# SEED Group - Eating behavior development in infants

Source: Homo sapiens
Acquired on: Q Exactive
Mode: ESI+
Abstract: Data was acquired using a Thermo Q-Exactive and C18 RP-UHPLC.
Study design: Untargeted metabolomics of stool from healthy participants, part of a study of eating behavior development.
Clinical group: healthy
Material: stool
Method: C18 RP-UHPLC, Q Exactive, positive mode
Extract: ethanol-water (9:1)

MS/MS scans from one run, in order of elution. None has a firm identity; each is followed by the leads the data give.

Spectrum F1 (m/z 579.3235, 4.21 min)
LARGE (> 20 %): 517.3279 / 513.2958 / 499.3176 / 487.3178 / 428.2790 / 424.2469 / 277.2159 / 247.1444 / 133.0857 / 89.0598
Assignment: Fragments with one fitting formula: 89.0598 C4H9O2+.

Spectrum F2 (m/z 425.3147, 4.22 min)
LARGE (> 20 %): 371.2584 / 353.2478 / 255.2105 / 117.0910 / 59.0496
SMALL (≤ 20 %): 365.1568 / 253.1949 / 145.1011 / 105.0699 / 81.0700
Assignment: Fragments with one fitting formula: 145.1011 C11H13+, 117.0910 C6H13O2+, 105.0699 C8H9+, 81.0700 C6H9+, 59.0496 C3H7O+.

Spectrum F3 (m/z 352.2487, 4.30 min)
LARGE (> 20 %): 352.2491 [precursor] / 306.2420 [C19H32NO2+]
SMALL (≤ 20 %): 334.2382 [C20H32NO3+] / 307.2449 / 293.1356 / 157.1011 [C12H13+] / 126.0202 / 95.0839 / 81.0686 / 74.0225
Assignment: Ion C20H34NO4+, likely [M+H]+ of C20H33NO4; structure open.

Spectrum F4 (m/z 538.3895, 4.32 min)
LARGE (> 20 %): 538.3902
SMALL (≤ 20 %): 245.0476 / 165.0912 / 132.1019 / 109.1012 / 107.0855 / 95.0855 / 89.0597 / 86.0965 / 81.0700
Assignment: Fragments with one fitting formula: 132.1019 C6H14NO2+, 109.1012 C8H13+, 107.0855 C8H11+, 95.0855 C7H11+, 89.0597 C4H9O2+, 86.0965 C5H12N+, 81.0700 C6H9+.

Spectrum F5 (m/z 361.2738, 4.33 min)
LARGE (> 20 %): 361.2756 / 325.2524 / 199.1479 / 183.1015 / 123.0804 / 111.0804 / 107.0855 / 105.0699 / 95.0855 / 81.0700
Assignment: Precursor loses 2 H2O to 325.2524. Fragments with one fitting formula: 123.0804 C8H11O+, 111.0804 C7H11O+, 107.0855 C8H11+, 105.0699 C8H9+, 95.0855 C7H11+, 81.0700 C6H9+.

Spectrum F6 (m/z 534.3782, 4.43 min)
LARGE (> 20 %): 534.3771 [precursor] / 400.3292 / 399.3257 [C27H43O2+] / 133.0860 / 132.1019 [C6H14NO2+] / 130.0862 [C6H12NO2+] / 109.1012 [C8H13+] / 89.0597 / 86.0965 [C5H12N+] / 81.0700 [C6H9+]
Assignment: Best ion formula, uncertain: C31H52NO6+.

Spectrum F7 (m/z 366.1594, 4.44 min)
LARGE (> 20 %): 349.2162 / 321.2212 / 307.1509 / 250.1119 [C11H16N5S+] / 197.1322 / 194.0492 [C7H8N5S+] / 182.0495 [C6H8N5S+] / 95.0855 [C7H11+] / 93.0699 [C7H9+] / 81.0700 [C6H9+]
Assignment: Ion C16H24N5O3S+, likely [M+H]+ of C16H23N5O3S; structure open. Likely class: Purine nucleosides. A better scan would help confirm this.
Possible structures for C16H23N5O3S [M+H]+ (probability): CSc1nc(NCC=C(C)C)c2ncn(C3CC(O)C(CO)O3)c2n1 (in silico), p=0.15; something else, p=0.85

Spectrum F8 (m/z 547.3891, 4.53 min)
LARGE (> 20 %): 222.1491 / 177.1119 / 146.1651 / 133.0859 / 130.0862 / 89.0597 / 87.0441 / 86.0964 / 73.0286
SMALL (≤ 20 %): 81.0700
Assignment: Fragments with one fitting formula: 146.1651 C7H20N3+, 130.0862 C6H12NO2+, 89.0597 C4H9O2+, 87.0441 C4H7O2+, 86.0964 C5H12N+, 81.0700 C6H9+, 73.0286 C3H5O2+.
